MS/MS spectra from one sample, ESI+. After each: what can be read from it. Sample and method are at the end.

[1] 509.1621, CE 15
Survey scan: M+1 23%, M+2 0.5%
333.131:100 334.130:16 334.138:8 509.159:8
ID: Best ion formula, uncertain: C22H30NaO12+. Retention 4.3 min.
Fragment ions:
  333.131 = C16H22NaO6+
  509.159 = precursor

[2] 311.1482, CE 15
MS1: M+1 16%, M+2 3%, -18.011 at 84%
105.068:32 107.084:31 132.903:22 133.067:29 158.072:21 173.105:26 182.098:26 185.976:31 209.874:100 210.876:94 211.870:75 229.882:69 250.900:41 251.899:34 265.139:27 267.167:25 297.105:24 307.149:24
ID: Best ion formula, uncertain: C16H23O6+. A better scan would help confirm this. Much of the strong signal is not assigned to this ion. Retention 4.5 min.

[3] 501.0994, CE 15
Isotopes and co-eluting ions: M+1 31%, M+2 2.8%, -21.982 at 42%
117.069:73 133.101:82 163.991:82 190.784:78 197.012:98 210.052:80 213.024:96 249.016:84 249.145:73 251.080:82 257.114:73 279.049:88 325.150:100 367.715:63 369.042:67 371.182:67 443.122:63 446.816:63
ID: Best ion formula, uncertain: C22H22NaO12+. A better scan would help confirm this. Much of the strong signal is not assigned to this ion. Retention 4.6 min.

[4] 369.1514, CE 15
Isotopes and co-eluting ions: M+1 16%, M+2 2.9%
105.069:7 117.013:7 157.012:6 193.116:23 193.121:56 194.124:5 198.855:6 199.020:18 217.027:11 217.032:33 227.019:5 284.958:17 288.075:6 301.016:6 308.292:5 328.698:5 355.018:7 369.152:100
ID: Best ion formula, uncertain: C16H26NaO8+. A better scan would help confirm this. Retention 4.7 min.
Fragment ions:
  105.069 = C8H9+
  193.121 = C10H18NaO2+
  199.020 = C6H8NaO6+
  217.032 = C6H10NaO7+
  369.152 = precursor

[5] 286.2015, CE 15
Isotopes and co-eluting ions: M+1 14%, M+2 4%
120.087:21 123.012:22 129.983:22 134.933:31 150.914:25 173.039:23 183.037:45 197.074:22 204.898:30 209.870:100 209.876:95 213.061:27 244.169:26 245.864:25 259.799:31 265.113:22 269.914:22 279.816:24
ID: Composition C15H28NO4+; not identified further. A better scan would help confirm this. Much of the strong signal is not assigned to this ion. Retention 5.0 min.

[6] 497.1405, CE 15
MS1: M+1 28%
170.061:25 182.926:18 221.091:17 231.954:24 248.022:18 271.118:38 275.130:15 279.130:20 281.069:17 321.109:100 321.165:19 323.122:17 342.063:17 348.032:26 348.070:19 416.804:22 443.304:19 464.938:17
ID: Best ion formula, uncertain: C24H26NaO10+. A better scan would help confirm this. Much of the strong signal is not assigned to this ion. Retention 5.4 min.

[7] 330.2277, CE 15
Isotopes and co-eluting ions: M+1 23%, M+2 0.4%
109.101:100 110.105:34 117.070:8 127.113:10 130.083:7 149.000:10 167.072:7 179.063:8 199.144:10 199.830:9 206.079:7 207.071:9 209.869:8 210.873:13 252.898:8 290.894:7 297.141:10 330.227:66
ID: Best ion formula, uncertain: C17H32NO5+. A better scan would help confirm this. Retention 5.5 min.
Fragment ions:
  109.101 = C8H13+
  117.070 = C9H9+
  127.113 = C8H15O+
  330.227 = precursor

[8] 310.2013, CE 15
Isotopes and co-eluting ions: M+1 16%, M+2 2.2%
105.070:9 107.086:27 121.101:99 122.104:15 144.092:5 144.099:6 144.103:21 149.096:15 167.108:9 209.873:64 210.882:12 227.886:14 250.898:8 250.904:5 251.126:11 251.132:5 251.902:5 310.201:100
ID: Best ion formula, uncertain: C17H28NO4+. Retention 5.5 min.
Fragment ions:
  105.070 = C8H9+
  107.086 = C8H11+
  121.101 = C9H13+
  144.103 = C7H14NO2+
  149.096 = C10H13O+
  167.108 = C10H15O2+
  310.201 = precursor

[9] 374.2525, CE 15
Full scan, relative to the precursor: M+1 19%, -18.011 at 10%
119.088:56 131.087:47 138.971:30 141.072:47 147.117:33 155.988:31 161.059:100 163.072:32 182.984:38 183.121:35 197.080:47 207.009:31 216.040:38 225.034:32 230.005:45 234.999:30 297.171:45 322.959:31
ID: Best ion formula, uncertain: C19H36NO6+. A better scan would help confirm this. Much of the strong signal is not assigned to this ion. Retention 5.6 min.

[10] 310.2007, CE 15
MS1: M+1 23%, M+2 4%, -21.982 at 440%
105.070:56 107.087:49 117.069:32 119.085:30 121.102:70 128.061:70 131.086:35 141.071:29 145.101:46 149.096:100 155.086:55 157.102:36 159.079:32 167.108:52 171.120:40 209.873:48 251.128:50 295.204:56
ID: Best ion formula, uncertain: C17H28NO4+. Retention 5.8 min.
Fragment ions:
  105.070 = C8H9+
  107.087 = C8H11+
  117.069 = C9H9+
  119.085 = C9H11+
  121.102 = C9H13+
  131.086 = C10H11+
  141.071 = C11H9+
  145.101 = C11H13+
  149.096 = C10H13O+
  155.086 = C12H11+
  157.102 = C12H13+
  159.079 = C11H11O+
  167.108 = C10H15O2+
  251.128 = C14H19O4+

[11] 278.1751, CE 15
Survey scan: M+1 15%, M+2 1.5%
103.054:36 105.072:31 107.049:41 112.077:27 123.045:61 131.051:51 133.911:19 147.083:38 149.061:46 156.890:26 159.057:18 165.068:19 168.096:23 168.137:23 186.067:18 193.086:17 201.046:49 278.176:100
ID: Best ion formula, uncertain: C16H24NO3+. Much of the strong signal is not assigned to this ion. Retention 6.0 min.

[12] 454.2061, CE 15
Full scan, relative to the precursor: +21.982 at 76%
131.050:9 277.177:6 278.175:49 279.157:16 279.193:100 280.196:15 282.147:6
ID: Composition C22H32NO9+; not identified further. A better scan would help confirm this. Retention 6.0 min.

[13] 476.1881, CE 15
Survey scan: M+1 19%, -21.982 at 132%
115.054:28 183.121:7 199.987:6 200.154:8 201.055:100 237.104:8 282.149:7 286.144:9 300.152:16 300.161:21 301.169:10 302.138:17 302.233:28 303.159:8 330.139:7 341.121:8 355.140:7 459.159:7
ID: Likely formula C22H31NO9 ([M+Na]+, ion C22H31NNaO9+). This ion alone may not settle the call. Retention 6.0 min.
Fragment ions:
  115.054 = C9H7+
  201.055 = C12H9O3+
  300.161 = C18H22NO3+
  459.159 = C22H28NaO9+

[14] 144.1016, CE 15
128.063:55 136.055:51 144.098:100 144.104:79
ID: Composition C7H14NO2+; not identified further. A better scan would help confirm this. The spectrum may be mixed. Retention 7.8 min.

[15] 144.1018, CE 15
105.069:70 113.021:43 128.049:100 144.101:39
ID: Composition C7H14NO2+; not identified further. Much of the strong signal is not assigned to this ion. The spectrum may be mixed. Retention 8.3 min.

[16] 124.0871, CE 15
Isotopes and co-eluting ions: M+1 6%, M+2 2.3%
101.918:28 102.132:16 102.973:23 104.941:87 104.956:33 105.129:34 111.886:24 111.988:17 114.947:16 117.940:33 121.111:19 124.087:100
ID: Composition C6H10N3+; not identified further. A better scan would help confirm this. Much of the strong signal is not assigned to this ion. Retention 9.7 min.

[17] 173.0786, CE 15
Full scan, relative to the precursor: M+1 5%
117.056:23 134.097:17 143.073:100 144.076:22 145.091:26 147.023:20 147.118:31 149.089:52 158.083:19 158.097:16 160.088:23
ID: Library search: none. Formula: undetermined. Retention 9.9 min.

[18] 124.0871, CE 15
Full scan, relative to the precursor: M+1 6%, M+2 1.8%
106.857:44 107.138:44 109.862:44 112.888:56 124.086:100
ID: Best ion formula, uncertain: C6H10N3+. Much of the strong signal is not assigned to this ion. Retention 9.9 min.

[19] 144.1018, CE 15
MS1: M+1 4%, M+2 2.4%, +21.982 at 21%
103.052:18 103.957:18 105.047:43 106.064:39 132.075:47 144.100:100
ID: Best ion formula, uncertain: C7H14NO2+. Retention 10.3 min.

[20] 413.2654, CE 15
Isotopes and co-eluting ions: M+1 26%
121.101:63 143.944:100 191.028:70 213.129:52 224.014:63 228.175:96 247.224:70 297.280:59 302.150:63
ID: Composition C24H38NaO4+; not identified further. A better scan would help confirm this. Much of the strong signal is not assigned to this ion. Retention 10.6 min.

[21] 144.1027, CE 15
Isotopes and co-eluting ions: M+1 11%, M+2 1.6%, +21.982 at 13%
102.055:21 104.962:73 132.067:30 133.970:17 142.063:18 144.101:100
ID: Best ion formula, uncertain: C7H14NO2+. A better scan would help confirm this. Retention 10.8 min.

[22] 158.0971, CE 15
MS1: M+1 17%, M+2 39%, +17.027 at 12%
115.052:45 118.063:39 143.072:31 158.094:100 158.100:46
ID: Likely formula C11H11N ([M+H]+, ion C11H12N+). Retention 11.0 min.

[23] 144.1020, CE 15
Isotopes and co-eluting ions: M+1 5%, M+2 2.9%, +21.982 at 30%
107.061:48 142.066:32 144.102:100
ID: Best ion formula, uncertain: C7H14NO2+. A better scan would help confirm this. Retention 11.8 min.

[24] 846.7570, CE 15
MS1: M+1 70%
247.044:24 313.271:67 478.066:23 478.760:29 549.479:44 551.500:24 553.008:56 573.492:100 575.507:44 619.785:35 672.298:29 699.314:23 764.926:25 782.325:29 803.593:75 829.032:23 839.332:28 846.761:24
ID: Best ion formula, uncertain: C53H100NO6+. Much of the strong signal is not assigned to this ion. Retention 11.8 min.

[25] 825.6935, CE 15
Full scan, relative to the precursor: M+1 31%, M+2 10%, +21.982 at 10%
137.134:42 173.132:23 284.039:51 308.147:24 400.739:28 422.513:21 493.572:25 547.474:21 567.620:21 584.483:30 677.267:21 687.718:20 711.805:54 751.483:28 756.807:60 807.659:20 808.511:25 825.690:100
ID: Composition C51H94NaO6+; not identified further. This ion alone may not settle the call. Much of the strong signal is not assigned to this ion. Retention 11.9 min.

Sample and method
MS platform: Waters SYNAPT G2-S
